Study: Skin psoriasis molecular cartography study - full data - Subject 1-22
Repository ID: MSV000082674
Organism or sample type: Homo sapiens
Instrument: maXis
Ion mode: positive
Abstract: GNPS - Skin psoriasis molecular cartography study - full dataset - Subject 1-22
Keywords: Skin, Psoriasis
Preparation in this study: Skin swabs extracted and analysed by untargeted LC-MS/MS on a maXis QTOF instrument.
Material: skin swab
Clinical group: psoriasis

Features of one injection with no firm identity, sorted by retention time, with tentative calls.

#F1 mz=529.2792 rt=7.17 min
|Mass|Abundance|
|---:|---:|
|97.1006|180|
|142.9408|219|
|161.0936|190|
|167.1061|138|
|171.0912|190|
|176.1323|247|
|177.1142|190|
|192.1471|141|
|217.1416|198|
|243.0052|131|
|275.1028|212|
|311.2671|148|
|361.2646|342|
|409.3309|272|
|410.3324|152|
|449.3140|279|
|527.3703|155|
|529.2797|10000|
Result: Precursor loses HPO3 to 449.3140. Small ions: 171.0912 C11H11N2+, 97.1006 C7H13+.

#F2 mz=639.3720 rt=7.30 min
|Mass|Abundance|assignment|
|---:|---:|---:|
|217.1556|307||
|311.2882|358||
|559.4186|10000|C29H60NaO8+|
|560.4226|3406||
|561.4225|1044||
Result: C29H60NaO11S+; most likely C29H60O11S as [M+Na]+. No structure assigned.
Structure candidates for C29H60O11S [M+Na]+, most likely first: CCCCCCCCCCCCCCCOCCOCCOCCOCCOCCOCCOCCOS(=O)(=O)O (in silico) 20%; not listed 80%

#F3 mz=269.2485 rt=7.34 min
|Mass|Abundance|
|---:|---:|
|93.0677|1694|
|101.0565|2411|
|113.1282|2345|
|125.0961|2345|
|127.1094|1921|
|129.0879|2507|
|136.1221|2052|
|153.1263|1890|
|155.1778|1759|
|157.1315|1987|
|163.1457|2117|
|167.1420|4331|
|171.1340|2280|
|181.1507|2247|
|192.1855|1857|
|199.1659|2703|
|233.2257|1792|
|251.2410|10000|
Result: Tentative composition C17H33O2+. Some main peaks are unassigned, so the spectrum may be mixed.
